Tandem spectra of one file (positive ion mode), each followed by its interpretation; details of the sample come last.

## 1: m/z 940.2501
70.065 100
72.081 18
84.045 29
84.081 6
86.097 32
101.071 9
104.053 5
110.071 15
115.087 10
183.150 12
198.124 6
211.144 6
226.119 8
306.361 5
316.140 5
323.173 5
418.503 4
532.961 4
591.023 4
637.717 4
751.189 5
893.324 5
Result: Fragments with one fitting formula: 115.087 C5H11N2O+, 110.071 C5H8N3+, 101.071 C4H9N2O+, 86.097 C5H12N+, 84.081 C5H10N+, 84.045 C4H6NO+, 72.081 C4H10N+, 70.065 C4H8N+. No confident formula. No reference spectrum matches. tR 239 s.

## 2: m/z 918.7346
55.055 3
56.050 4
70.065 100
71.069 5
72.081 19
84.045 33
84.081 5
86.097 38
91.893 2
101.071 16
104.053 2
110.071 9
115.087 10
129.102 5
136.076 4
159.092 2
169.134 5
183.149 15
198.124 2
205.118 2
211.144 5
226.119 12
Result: Fragments with one fitting formula: 129.102 C6H13N2O+, 115.087 C5H11N2O+, 110.071 C5H8N3+, 101.071 C4H9N2O+, 86.097 C5H12N+, 84.081 C5H10N+, 84.045 C4H6NO+, 72.081 C4H10N+, 70.065 C4H8N+. No confident formula. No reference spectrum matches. tR 247 s.

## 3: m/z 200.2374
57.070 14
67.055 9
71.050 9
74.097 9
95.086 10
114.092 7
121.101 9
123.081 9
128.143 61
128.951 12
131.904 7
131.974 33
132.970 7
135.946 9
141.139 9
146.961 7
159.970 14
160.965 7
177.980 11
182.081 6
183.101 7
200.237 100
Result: Ion formula probably C13H30N+. tR 252 s.

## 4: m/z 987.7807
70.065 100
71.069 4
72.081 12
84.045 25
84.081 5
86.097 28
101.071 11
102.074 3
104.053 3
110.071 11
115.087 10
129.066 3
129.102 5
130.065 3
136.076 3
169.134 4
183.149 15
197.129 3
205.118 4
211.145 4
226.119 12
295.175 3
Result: Fragments with one fitting formula: 115.087 C5H11N2O+, 110.071 C5H8N3+, 101.071 C4H9N2O+, 86.097 C5H12N+, 84.045 C4H6NO+, 72.081 C4H10N+, 70.065 C4H8N+. No confident formula. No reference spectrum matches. tR 279 s.

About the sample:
Organism: Homo sapiens
MS platform: Q Exactive
Material: human milk
Keywords: Human milk, Breastmilk
